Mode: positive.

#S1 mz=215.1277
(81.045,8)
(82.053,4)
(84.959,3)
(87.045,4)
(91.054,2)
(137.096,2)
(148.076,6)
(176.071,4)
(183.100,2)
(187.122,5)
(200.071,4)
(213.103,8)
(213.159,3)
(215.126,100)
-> Neutral losses: CH4O to 183.100. By mass alone: 87.045 C4H7O2+, 81.045 C4H5N2+. RT = 777 s

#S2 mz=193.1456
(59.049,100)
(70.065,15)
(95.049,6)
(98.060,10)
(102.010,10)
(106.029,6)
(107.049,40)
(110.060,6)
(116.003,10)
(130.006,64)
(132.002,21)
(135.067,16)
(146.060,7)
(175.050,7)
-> By mass alone: 70.065 C4H8N+. RT = 779 s

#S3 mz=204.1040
(72.080,4)
(84.960,4)
(93.069,4)
(132.044,9) C8H6NO+ (loss of C4H8O)
(133.052,3)
(145.053,27) C9H7NO+•
(155.061,4)
(160.076,100) C10H10NO+ (loss of C2H4O)
(161.081,17)
(163.038,4)
(174.092,13) C11H12NO+ (loss of CH2O)
(185.107,13)
(190.088,4)
(202.217,4)
-> Likely formula C12H13NO2 ([M+H]+, ion C12H14NO2+). Likely class: Indoles and derivatives. Confidence 0.81. RT = 789 s

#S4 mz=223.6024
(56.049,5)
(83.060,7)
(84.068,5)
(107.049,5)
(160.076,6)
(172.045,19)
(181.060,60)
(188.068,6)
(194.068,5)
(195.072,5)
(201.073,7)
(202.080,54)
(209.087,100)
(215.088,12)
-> Unknown. RT = 791 s

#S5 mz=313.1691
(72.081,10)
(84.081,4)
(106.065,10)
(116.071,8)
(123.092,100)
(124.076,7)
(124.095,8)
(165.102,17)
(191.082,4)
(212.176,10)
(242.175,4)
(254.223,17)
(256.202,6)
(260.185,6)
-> By mass alone: 123.092 C7H11N2+, 116.071 C5H10NO2+, 106.065 C7H8N+, 72.081 C4H10N+. RT = 795 s

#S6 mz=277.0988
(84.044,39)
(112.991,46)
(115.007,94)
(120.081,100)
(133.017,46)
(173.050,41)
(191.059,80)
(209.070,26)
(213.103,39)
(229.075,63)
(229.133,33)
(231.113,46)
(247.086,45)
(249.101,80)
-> Neutral losses: CO to 249.101, CH2O to 247.086. By mass alone: 120.081 C8H10N+, 84.044 C4H6NO+. Possible markers: 120.081 (phenylalanine immonium), 84.044 (glutamate or glutamine fragment). Ranked ion formulas (unconfirmed): C9H17N4O4S+ 0.44. RT = 798 s

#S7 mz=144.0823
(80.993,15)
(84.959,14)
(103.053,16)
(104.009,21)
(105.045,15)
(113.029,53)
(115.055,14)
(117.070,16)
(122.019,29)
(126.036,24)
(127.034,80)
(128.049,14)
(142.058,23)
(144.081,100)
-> Ion formula probably C10H10N+. Much of the strong signal is not assigned to this ion. RT = 799 s

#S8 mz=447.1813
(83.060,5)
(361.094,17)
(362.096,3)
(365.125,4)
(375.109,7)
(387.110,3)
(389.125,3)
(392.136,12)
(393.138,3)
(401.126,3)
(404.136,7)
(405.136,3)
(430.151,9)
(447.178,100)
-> Neutral losses: NH3 to 430.151. Ranked ion formulas (unconfirmed): C22H27N2O8+ 0.59; C23H31N2O3S2+ 0.30; C23H23N6O4+ 0.10. Under C22H27N2O8+: assigned ions: 430.151 C22H24NO8+, 404.136 C20H22NO8+, 401.126 C21H21O8+, 392.136 C19H22NO8+, 389.125 C20H21O8+, 387.110 C20H19O8+, 375.109 C19H19O8+, 365.125 C18H21O8+, 361.094 C18H17O8+, 83.060 C4H7N2+. RT = 806 s

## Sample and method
Source: Nocardia
Mass spectrometer: maXis
Study design: Paired omics dataset of Pseudomonas, Streptomyces and Nocardia strains grown in different media, with medium controls and blanks. Metabolites were profiled by LC-MS for molecular networking.
Preparation in this study: Cultures grown in DMBgly, KsB, MM9 or R4 media; extracts analysed by LC-MS/MS on a maXis qTOF.
Strain: IFM0406
Medium: MM9
Title: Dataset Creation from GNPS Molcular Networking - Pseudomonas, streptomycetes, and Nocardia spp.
